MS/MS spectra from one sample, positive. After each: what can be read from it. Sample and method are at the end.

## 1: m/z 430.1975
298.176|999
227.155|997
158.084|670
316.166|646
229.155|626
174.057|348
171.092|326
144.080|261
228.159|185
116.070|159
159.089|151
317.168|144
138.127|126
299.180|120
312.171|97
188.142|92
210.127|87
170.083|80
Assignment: Candidate ion formulas, none certain: C20H33NO7P+ 0.14. By mass alone: 116.070 C5H10NO2+. It comes off at 6.3 min.

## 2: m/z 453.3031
154.158|999 C10H20N+
215.139|870 C10H19N2O3+
211.180|705 C12H23N2O+
340.223|467
116.069|311 C5H10NO2+
239.174|300 C13H23N2O2+
453.305|268 C23H41N4O5+ precursor
229.153|238 C11H21N2O3+
195.150|180 C11H19N2O+
120.080|100
98.094|99 C6H12N+
155.160|98
339.101|96
225.161|92 C17H21+
216.142|91
102.054|86 C4H8NO2+
130.062|83
223.146|81 C17H19+
Assignment: Likely formula C23H40N4O5 ([M+H]+, ion C23H41N4O5+). It comes off at 6.3 min.

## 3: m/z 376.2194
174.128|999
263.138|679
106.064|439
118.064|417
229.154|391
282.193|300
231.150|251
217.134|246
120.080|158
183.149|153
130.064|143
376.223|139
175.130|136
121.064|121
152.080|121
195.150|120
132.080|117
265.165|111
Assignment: Candidate ion formulas, none certain: C20H30N3O4+ 0.13. It comes off at 6.3 min.

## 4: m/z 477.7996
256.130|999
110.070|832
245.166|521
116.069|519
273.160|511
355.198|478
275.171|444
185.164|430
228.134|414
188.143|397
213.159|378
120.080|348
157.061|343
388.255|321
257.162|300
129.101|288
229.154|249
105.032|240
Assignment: By mass alone: 116.069 C5H10NO2+. It comes off at 6.3 min.

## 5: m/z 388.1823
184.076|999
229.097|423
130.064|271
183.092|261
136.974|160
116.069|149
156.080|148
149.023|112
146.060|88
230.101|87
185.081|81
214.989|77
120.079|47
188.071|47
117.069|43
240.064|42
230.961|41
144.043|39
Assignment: Candidate ion formulas, none certain: C20H26N3O5+ 0.45. By mass alone: 116.069 C5H10NO2+. It comes off at 6.3 min.

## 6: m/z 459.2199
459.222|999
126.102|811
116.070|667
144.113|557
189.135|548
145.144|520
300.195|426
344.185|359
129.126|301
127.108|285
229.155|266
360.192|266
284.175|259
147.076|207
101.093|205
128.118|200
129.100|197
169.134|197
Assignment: By mass alone: 145.144 C6H17N4+, 116.070 C5H10NO2+. It comes off at 6.3 min.

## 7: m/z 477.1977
105.032|999 C7H5O+
460.176|650 C27H26NO6+ (loss of NH3)
257.117|541 C16H17O3+
174.127|525 C12H16N+
231.150|507 C14H19N2O+
259.145|449
215.139|364 C10H19N2O3+
360.190|339
442.164|331 C27H24NO5+ (loss of H2O + NH3)
340.119|307
310.089|299
204.066|298 C11H10NO3+
459.190|232 C27H27N2O5+ (loss of H2O)
116.070|231 C5H10NO2+
461.177|231
361.198|193
232.151|174
215.116|160 C13H15N2O+
Assignment: Likely formula C27H28N2O6 ([M+H]+, ion C27H29N2O6+). A better scan would help confirm this. It comes off at 6.4 min.

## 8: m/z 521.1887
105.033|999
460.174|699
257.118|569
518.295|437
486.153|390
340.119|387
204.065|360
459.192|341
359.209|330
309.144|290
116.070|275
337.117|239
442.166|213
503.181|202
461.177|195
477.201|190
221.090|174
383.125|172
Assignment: Candidate ion formulas, none certain: C28H29N2O8+ 0.18. Precursor loses H2O to 503.181, H2O + NH3 to 486.153, CO2 to 477.201. By mass alone: 116.070 C5H10NO2+. It comes off at 6.4 min.

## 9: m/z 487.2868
215.139|999 C10H19N2O3+
188.144|593 C13H18N+
273.160|417 C16H21N2O2+
374.209|402
245.165|378 C15H21N2O+
132.080|350 C9H10N+
487.290|275 C26H39N4O5+ precursor
229.134|212 C14H17N2O+
216.142|130
105.069|127 C8H9+
459.192|115
120.080|93
257.128|85 C15H17N2O2+
274.164|84
116.070|82 C5H10NO2+
375.212|80
189.146|79
413.186|70
Assignment: Likely formula C26H38N4O5 ([M+H]+, ion C26H39N4O5+). It comes off at 6.5 min.

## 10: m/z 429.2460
227.154|999 C15H19N2+
298.176|864
158.084|599
171.092|594 C11H11N2+
316.166|567
144.080|259 C10H10N+
228.157|189
429.250|180 C23H33N4O4+ precursor
116.070|142 C5H10NO2+
299.179|126
312.172|119 C18H22N3O2+ (loss of C5H11NO2)
132.080|117 C9H10N+
159.090|101
210.129|97 C15H16N+
317.168|93
157.076|93 C10H9N2+
130.065|86 C9H8N+
120.080|85
Assignment: Likely formula C23H32N4O4 ([M+H]+, ion C23H33N4O4+). It comes off at 6.6 min.

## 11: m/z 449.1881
116.069|999 C5H10NO2+
215.106|969 C14H15O2+
251.050|674 C7H11N2O8+ (loss of C15H18)
449.189|656 C22H29N2O8+ precursor
217.081|615 C8H13N2O5+
232.134|556 C14H18NO2+
233.118|526
407.184|485
120.079|479
159.044|431 C10H7O2+
229.159|408 C16H21O+
149.023|402 C8H5O3+
234.120|367
253.082|360
372.143|360 C20H22NO6+ (loss of C2H7NO2)
105.031|355 C2H5N2O3+
130.088|355
174.073|355 C7H12NO4+
Assignment: Best ion formula, uncertain: C22H29N2O8+. A better scan would help confirm this. It comes off at 6.6 min.
Candidates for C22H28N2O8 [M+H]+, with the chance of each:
- CC(=O)NC1CC(=O)OC1C(O)C(=O)NC(CC(C)C)C1Cc2cccc(O)c2C(=O)O1, p=24%
- other, p=76%

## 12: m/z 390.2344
188.144|999 C13H18N+
277.155|690
132.080|645 C9H10N+
136.974|573
229.155|482
120.080|464
390.238|195 C21H32N3O4+ precursor
271.153|190
245.167|184
149.023|182 C8H5O3+
172.113|181 C12H14N+
116.069|180 C5H10NO2+
189.147|177
316.178|173
299.152|148
259.155|133
200.109|126
155.083|125
Assignment: Best ion formula, uncertain: C21H32N3O4+. A better scan would help confirm this. It comes off at 6.6 min.

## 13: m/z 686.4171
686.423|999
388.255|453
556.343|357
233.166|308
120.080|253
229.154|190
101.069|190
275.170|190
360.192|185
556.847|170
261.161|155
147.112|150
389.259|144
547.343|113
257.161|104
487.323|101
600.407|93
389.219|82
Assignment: By mass alone: 101.069 C4H9N2O+. It comes off at 6.6 min.

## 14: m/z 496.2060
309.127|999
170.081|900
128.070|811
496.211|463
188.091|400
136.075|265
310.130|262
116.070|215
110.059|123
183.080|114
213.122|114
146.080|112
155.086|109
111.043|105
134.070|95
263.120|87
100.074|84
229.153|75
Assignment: By mass alone: 116.070 C5H10NO2+. It comes off at 6.7 min.

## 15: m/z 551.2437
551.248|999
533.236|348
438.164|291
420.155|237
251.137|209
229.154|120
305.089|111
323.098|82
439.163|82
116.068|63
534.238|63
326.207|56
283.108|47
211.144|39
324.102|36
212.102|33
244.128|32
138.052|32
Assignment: Precursor loses H2O to 533.236. By mass alone: 116.068 C5H10NO2+. It comes off at 6.7 min.

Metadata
Organism: Photorhabdus or Xenorhabdus
Instrument: impact
Preparation in this study: Bacterial cultures grown in two media, extracted with methanol, analysed by LC-MS/MS on a Bruker impact qTOF.
Sample: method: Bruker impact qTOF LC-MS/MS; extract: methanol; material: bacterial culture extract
Project: PhotoXeno Thai screen
